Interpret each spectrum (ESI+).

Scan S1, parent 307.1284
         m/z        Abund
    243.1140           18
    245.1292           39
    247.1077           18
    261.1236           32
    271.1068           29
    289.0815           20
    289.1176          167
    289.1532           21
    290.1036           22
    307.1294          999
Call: Fragment formulas: 290.1036 C15H16NO5+, 261.1236 C14H17N2O3+, 245.1292 C14H17N2O2+. The ion is C15H19N2O5+. It comes off at 1.6 min.

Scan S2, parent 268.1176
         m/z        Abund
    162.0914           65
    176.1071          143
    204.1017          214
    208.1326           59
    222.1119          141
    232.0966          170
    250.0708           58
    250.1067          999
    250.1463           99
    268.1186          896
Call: C13H18NO5+; most likely C13H17NO5 as [M+H]+. No structure assigned. It comes off at 1.9 min.

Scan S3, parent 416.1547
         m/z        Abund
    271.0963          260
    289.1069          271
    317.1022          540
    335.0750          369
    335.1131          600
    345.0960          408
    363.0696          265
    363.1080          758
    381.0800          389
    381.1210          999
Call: C18H26NO10+; most likely C18H22O10 as [M+NH4]+. No structure assigned. Estimated probability 0.99. It comes off at 1.9 min.

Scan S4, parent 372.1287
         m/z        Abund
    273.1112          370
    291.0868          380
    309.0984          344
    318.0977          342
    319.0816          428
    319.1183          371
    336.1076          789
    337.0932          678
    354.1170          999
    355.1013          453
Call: Fragments: 337.0932 C16H17O8+, 336.1076 C16H18NO7+, 319.0816 C16H15O7+. The ion is C16H22NO9+. Estimated probability 1.00. It comes off at 2.0 min.

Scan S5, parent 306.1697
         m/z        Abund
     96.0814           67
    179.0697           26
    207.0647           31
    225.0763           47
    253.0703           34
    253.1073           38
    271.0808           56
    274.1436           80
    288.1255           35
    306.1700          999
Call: Ion formula probably C17H24NO4+. This spectrum alone may not be enough to confirm it. Estimated probability 0.82. It comes off at 2.0 min.

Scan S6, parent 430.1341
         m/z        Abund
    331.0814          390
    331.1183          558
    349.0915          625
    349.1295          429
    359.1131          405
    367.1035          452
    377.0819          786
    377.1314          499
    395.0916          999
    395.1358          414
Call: Assigned ions: 367.1035 C17H19O9+, 349.0915 C17H17O8+. The ion is C18H24NO11+. Estimated probability 0.98. It comes off at 2.1 min.

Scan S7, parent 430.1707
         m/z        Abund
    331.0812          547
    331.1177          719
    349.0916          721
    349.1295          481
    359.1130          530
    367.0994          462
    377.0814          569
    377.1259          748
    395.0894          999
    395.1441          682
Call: Peaks explained: 349.0916 C17H17O8+, 331.1177 C18H19O6+. C19H28NO10+; most likely C19H24O10 as [M+NH4]+. No structure assigned. Estimated probability 0.94. It comes off at 2.2 min.

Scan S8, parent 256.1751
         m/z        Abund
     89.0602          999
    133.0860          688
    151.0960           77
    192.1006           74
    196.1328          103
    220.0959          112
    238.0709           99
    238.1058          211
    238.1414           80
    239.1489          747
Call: Fragments: 239.1489 C10H23O6+, 133.0860 C6H13O3+, 89.0602 C4H9O2+. [M+NH4]+ of C10H22O6, probably pentaethylene glycol, OCCOCCOCCOCCOCCO. Class: Organooxygen compounds. Estimated probability 0.86. It comes off at 2.5 min.
Structure candidates for C10H22O6 [M+NH4]+, most likely first: 0.86 pentaethylene glycol, OCCOCCOCCOCCOCCO; 0.14 none of these

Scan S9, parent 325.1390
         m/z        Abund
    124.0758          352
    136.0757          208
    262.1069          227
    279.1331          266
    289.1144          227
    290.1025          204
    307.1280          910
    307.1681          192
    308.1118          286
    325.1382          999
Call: Assigned ions: 262.1069 C14H16NO4+, 136.0757 C8H10NO+, 124.0758 C7H10NO+. The ion is C15H21N2O6+. It comes off at 2.9 min.

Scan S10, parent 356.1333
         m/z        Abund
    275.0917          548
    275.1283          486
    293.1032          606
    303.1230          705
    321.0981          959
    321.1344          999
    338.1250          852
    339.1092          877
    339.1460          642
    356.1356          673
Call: Main product ions: 338.1250 C16H20NO7+, 321.0981 C16H17O7+, 293.1032 C15H17O6+, 275.0917 C15H15O5+. Ion formula probably C16H22NO8+. Estimated probability 0.75. It comes off at 3.1 min.

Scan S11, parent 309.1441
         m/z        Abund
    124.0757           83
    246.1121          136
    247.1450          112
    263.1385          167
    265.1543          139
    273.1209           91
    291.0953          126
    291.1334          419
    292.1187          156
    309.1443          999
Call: The ion is C15H21N2O5+. Estimated probability 0.99. It comes off at 3.1 min.

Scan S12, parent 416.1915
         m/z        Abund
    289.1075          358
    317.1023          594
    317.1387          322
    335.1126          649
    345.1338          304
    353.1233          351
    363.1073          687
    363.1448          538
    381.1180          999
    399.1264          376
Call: Fragment formulas: 363.1448 C19H23O7+, 353.1233 C17H21O8+, 335.1126 C17H19O7+, 317.1387 C18H21O5+, 317.1023 C17H17O6+, 289.1075 C16H17O5+. The ion is C19H30NO9+. Estimated probability 0.99. It comes off at 3.2 min.

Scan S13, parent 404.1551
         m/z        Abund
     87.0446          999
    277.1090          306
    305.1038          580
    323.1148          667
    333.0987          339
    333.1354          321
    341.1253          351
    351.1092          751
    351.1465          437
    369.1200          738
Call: C17H26NO10+; most likely C17H22O10 as [M+NH4]+. No structure assigned. It comes off at 3.4 min.

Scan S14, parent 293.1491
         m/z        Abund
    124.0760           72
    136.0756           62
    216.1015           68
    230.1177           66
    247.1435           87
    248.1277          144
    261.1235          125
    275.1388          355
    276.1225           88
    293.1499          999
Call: C15H21N2O4+; most likely C15H20N2O4 as [M+H]+. No structure assigned. Estimated probability 0.74. It comes off at 3.6 min.
Structure candidates for C15H20N2O4 [M+H]+, most likely first: 0.06 Bripiodionen, CC(C)C1OC(=C2C(=O)C(CC(N)=O)N=C2O)C=CC1C; 0.05 Epiderstatin, CC1CC(C)C(O)=NC1=CC(=O)CC1CC(=O)N=C(O)C1; 0.89 none of these

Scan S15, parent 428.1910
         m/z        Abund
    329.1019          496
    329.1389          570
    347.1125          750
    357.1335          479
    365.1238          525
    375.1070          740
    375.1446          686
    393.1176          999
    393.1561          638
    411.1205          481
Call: C20H30NO9+; most likely C20H26O9 as [M+NH4]+. No structure assigned. Estimated probability 0.96. It comes off at 3.6 min.

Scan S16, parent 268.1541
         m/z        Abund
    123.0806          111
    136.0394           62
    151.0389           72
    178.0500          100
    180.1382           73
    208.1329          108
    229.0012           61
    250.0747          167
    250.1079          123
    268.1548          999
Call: Ion formula probably C14H22NO4+. Estimated probability 0.84. It comes off at 3.7 min.

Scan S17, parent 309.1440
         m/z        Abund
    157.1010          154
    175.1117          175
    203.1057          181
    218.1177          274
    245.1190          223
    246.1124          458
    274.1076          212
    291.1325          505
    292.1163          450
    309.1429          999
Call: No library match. Formula: undetermined. Mass differences fit H2O + NH3 to 274.1076. It comes off at 3.8 min.

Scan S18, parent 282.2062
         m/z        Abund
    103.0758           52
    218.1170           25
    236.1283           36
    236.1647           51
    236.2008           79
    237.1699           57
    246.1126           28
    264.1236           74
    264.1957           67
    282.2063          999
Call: Assigned ions: 264.1957 C16H26NO2+, 236.2008 C15H26NO+. C16H28NO3+; most likely C16H27NO3 as [M+H]+. No structure assigned. It comes off at 3.9 min.

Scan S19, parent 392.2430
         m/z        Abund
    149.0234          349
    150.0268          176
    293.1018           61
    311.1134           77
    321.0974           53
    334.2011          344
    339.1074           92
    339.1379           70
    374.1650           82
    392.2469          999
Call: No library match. Formula: undetermined. Low-mass fragments fit 149.0234 C8H5O3+. Often a marker: 149.0234 (phthalate); isomers are possible. It comes off at 3.9 min.

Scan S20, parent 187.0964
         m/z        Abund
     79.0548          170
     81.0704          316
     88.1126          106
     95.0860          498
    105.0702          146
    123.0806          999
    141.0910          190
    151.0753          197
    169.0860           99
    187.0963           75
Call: C9H15O4+; most likely C9H14O4 as [M+H]+. No structure assigned. Estimated probability 0.88. It comes off at 4.0 min.

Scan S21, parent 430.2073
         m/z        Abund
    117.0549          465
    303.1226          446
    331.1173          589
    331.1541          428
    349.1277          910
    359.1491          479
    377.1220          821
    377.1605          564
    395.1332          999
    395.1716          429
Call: Likely metal adduct ion. Estimated probability 0.71. It comes off at 4.3 min.

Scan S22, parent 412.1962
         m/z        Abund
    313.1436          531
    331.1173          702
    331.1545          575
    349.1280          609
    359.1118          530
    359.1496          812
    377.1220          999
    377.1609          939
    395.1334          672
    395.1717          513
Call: Peaks explained: 377.1609 C20H25O7+, 359.1496 C20H23O6+. C20H30NO8+; most likely C20H26O8 as [M+NH4]+. No structure assigned. Estimated probability 0.93. It comes off at 4.4 min.

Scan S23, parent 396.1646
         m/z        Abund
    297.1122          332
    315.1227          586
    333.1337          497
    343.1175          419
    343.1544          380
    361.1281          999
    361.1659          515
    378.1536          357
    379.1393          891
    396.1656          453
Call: C19H26NO8+; most likely C19H22O8 as [M+NH4]+. No structure assigned. Estimated probability 0.88. It comes off at 4.4 min.

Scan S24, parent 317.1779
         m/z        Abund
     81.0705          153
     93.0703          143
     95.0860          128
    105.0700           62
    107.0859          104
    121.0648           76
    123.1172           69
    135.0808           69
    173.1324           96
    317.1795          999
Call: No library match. Tentative formulas, best first: C16H29O4S+ 0.29. Low-mass fragments fit 173.1324 C13H17+, 107.0859 C8H11+, 95.0860 C7H11+, 93.0703 C7H9+, 81.0705 C6H9+. It comes off at 4.5 min.

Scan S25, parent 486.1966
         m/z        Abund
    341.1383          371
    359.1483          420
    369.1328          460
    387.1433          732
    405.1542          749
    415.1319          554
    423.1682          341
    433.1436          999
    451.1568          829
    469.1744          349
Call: Peaks explained: 405.1542 C21H25O8+, 341.1383 C20H21O5+. C22H32NO11+; most likely C22H28O11 as [M+NH4]+. No structure assigned. It comes off at 4.5 min.

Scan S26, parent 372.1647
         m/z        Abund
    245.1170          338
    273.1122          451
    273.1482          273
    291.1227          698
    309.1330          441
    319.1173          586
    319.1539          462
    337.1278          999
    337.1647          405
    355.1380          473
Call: C17H26NO8+; most likely C17H22O8 as [M+NH4]+. No structure assigned. Estimated probability 0.95. It comes off at 4.7 min.

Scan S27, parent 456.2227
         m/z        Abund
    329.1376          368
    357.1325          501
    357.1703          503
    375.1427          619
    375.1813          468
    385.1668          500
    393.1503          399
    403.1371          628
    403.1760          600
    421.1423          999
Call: C22H34NO9+; most likely C22H30O9 as [M+NH4]+. No structure assigned. It comes off at 5.0 min.

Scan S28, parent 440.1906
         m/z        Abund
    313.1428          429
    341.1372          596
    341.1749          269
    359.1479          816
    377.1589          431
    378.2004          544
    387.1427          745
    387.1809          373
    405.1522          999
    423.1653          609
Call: C21H30NO9+; most likely C21H26O9 as [M+NH4]+. No structure assigned. It comes off at 5.1 min.

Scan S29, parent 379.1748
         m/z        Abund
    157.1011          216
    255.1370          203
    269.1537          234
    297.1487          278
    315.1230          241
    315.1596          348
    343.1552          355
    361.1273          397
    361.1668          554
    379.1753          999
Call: Fragment formulas: 343.1552 C20H23O5+, 315.1596 C19H23O4+, 297.1487 C19H21O3+. C20H27O7+; most likely C20H26O7 as [M+H]+. No structure assigned. Estimated probability 0.89. It comes off at 5.1 min.

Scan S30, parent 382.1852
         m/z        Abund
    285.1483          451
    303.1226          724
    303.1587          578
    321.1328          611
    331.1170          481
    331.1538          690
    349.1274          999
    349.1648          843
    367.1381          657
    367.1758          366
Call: Ion formula probably C19H28NO7+. Estimated probability 0.85. It comes off at 5.1 min.

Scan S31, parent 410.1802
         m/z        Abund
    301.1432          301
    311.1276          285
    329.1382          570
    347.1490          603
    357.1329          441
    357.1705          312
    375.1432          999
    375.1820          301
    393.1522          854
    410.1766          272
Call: Fragment formulas: 347.1490 C19H23O6+, 329.1382 C19H21O5+, 311.1276 C19H19O4+, 301.1432 C18H21O4+. C20H28NO8+; most likely C20H24O8 as [M+NH4]+. No structure assigned. Estimated probability 0.96. It comes off at 5.2 min.

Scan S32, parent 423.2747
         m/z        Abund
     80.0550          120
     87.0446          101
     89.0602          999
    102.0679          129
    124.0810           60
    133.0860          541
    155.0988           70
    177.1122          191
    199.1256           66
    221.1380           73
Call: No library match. Tentative formulas, best first: C24H39O6+ 0.20. Low-mass fragments fit 133.0860 C6H13O3+, 89.0602 C4H9O2+, 87.0446 C4H7O2+. Often a marker: 133.0860 (polyethylene glycol unit), 89.0602 (polyethylene glycol unit); isomers are possible. It comes off at 5.2 min.

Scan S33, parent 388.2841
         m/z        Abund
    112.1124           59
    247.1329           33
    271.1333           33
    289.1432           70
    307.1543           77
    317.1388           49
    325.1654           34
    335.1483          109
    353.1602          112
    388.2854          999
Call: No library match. Formula: undetermined. Low-mass fragments fit 112.1124 C7H14N+. It comes off at 5.5 min.

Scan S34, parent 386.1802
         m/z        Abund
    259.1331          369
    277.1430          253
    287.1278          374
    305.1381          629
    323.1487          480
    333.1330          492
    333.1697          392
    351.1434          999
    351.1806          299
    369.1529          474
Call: C18H28NO8+; most likely C18H24O8 as [M+NH4]+. No structure assigned. Estimated probability 0.98. It comes off at 5.6 min.

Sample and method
Source given for the study: environmental samples
Acquired on: Q Exactive
Preparation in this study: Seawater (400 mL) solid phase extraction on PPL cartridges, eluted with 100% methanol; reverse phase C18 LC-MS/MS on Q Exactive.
Sample metadata: method: C18 reverse phase, Q Exactive; setting: reef; depth (m): 10; extract: solid phase extraction (PPL), methanol elution; material: seawater dissolved organic matter
Study: DOM samples from Aruba 2019
